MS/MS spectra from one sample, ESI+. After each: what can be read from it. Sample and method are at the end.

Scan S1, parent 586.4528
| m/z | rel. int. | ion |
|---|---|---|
| 57.0703 | 200 | C4H9+ |
| 71.0859 | 142 | C5H11+ |
| 73.0651 | 66 | C4H9O+ |
| 80.9480 | 25 |  |
| 85.1013 | 158 | C6H13+ |
| 87.0439 | 30 |  |
| 89.0597 | 999 | C4H9O2+ |
| 99.1170 | 24 |  |
| 133.0859 | 461 | C6H13O3+ |
| 177.1122 | 135 | C8H17O4+ |
| 221.1389 | 37 |  |
| 243.2311 | 26 |  |
| 287.2565 | 27 |  |
| 415.2501 | 25 |  |
Interpretation: Tentatively CCCCCCCCCCCOCCOCCOCCOCCOCCOCCOCCOCCOCCO or a related isomer (C29H60O10, [M+NH4]+). (p = 0.61). tR 4.6 min.
Possible structures for C29H60O10 [M+NH4]+ (probability): CCCCCCCCCCCOCCOCCOCCOCCOCCOCCOCCOCCOCCO: 0.61; something else: 0.39

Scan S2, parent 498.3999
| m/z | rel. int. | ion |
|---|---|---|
| 57.0704 | 196 | C4H9+ |
| 71.0858 | 200 | C5H11+ |
| 73.0650 | 47 | C4H9O+ |
| 80.9481 | 135 |  |
| 85.1013 | 180 | C6H13+ |
| 89.0598 | 999 | C4H9O2+ |
| 97.1010 | 37 |  |
| 99.1170 | 39 |  |
| 133.0860 | 494 | C6H13O3+ |
| 177.1119 | 154 | C8H17O4+ |
| 243.2319 | 43 | C15H31O2+ |
| 287.2568 | 24 |  |
| 327.2005 | 130 | C14H31O8+ |
| 481.3733 | 44 | C25H53O8+ (loss of NH3) |
Interpretation: Tentatively CCCCCCCCCCCOCCOCCOCCOCCOCCOCCOCCO or a related isomer (C25H52O8, [M+NH4]+). (p = 0.70). tR 4.6 min.
Possible structures for C25H52O8 [M+NH4]+ (probability): CCCCCCCCCCCOCCOCCOCCOCCOCCOCCOCCO: 0.70; something else: 0.30

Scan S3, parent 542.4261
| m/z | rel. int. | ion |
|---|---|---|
| 57.0703 | 241 | C4H9+ |
| 71.0858 | 219 | C5H11+ |
| 73.0651 | 69 | C4H9O+ |
| 80.9480 | 67 |  |
| 85.1013 | 203 | C6H13+ |
| 87.0440 | 49 | C4H7O2+ |
| 89.0597 | 999 | C4H9O2+ |
| 97.1011 | 28 |  |
| 117.0911 | 52 | C6H13O2+ |
| 133.0859 | 498 | C6H13O3+ |
| 177.1125 | 139 | C8H17O4+ |
| 243.2325 | 56 | C15H31O2+ |
| 371.2293 | 58 | C16H35O9+ |
| 525.3983 | 70 | C27H57O9+ (loss of NH3) |
Interpretation: Tentatively CCCCCCCCCCCOCCOCCOCCOCCOCCOCCOCCOCCO or a related isomer (C27H56O9, [M+NH4]+). (p = 0.61). tR 4.6 min.
Possible structures for C27H56O9 [M+NH4]+ (probability): CCCCCCCCCCCOCCOCCOCCOCCOCCOCCOCCOCCO: 0.61; something else: 0.39

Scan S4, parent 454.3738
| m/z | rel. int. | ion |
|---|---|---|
| 57.0703 | 242 | C4H9+ |
| 71.0858 | 172 | C5H11+ |
| 73.0650 | 43 | C4H9O+ |
| 80.9481 | 51 |  |
| 85.1012 | 151 | C6H13+ |
| 87.0440 | 20 |  |
| 89.0598 | 999 | C4H9O2+ |
| 99.1169 | 22 |  |
| 133.0860 | 508 | C6H13O3+ |
| 177.1122 | 137 | C8H17O4+ |
| 239.1500 | 35 |  |
| 283.1746 | 216 | C12H27O7+ |
| 437.3476 | 82 | C23H49O7+ (loss of NH3) |
| 447.3473 | 22 |  |
Interpretation: Tentatively CCCCCCCCCCCOCCOCCOCCOCCOCCOCCO or a related isomer (C23H48O7, [M+NH4]+). Likely class: Organooxygen compounds. (p = 0.67). tR 4.6 min.
Possible structures for C23H48O7 [M+NH4]+ (probability): CCCCCCCCCCCOCCOCCOCCOCCOCCOCCO: 0.67; something else: 0.33

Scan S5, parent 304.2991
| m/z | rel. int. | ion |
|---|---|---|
| 57.0704 | 20 | C4H9+ |
| 58.0657 | 157 | C3H8N+ |
| 89.0597 | 119 |  |
| 91.0542 | 456 | C7H7+ |
| 99.9484 | 18 |  |
| 101.0711 | 36 |  |
| 148.0887 | 17 |  |
| 151.0976 | 22 |  |
| 192.1703 | 18 |  |
| 212.2374 | 255 | C14H30N+ (loss of C7H8) |
| 291.0731 | 18 |  |
| 304.2993 | 999 | precursor |
Interpretation: [M]+ of C21H38N; probably Benzododecinium, CCCCCCCCCCCC[N+](C)(C)Cc1ccccc1 or a near isomer. (p = 0.70). tR 4.7 min.
Possible structures for C21H38N [M]+ (probability): Benzododecinium, CCCCCCCCCCCC[N+](C)(C)Cc1ccccc1: 0.70; something else: 0.30

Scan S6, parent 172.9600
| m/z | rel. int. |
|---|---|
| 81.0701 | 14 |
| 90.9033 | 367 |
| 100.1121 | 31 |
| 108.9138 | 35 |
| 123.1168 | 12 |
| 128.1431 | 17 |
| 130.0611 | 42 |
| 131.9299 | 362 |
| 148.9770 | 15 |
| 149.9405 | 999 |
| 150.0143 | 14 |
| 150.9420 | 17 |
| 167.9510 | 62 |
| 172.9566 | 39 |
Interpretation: Reads as inorganic or metal-containing ion. (p = 0.80). tR 4.7 min.

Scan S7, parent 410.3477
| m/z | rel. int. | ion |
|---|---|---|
| 57.0704 | 198 | C4H9+ |
| 71.0859 | 177 | C5H11+ |
| 80.9480 | 48 |  |
| 82.9451 | 21 |  |
| 85.1013 | 163 | C6H13+ |
| 89.0598 | 999 |  |
| 99.1169 | 36 |  |
| 107.0706 | 39 |  |
| 133.0860 | 515 |  |
| 151.0966 | 47 | C6H15O4+ |
| 177.1122 | 82 |  |
| 195.1230 | 48 | C8H19O5+ |
| 239.1491 | 274 | C10H23O6+ |
| 393.3207 | 163 | C21H45O6+ (loss of NH3) |
Interpretation: Tentatively 2-[2-[2-[2-(2-undecoxyethoxy)ethoxy]ethoxy]ethoxy]ethanol, CCCCCCCCCCCOCCOCCOCCOCCOCCO or a related isomer (C21H44O6, [M+NH4]+). (p = 0.65). tR 4.7 min.
Possible structures for C21H44O6 [M+NH4]+ (probability): 2-[2-[2-[2-(2-undecoxyethoxy)ethoxy]ethoxy]ethoxy]ethanol, CCCCCCCCCCCOCCOCCOCCOCCOCCO: 0.65; CC(C)CCCCCCCCOCCOCCOCCOCCOCCO: 0.05; something else: 0.30

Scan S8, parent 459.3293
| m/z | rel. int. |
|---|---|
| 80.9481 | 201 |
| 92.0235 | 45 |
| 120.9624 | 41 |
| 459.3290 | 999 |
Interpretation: The ion is C23H48NaO7+. Another ion of the same compound would help confirm this. tR 4.7 min.

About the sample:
Acquired on: Q Exactive
Preparation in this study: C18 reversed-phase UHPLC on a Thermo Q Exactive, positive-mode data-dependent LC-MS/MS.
This injection: method: C18 reversed-phase UHPLC, Q Exactive, positive mode; run type: standard; material: standard mix
Project: EMP 500 Metabolomics
MassIVE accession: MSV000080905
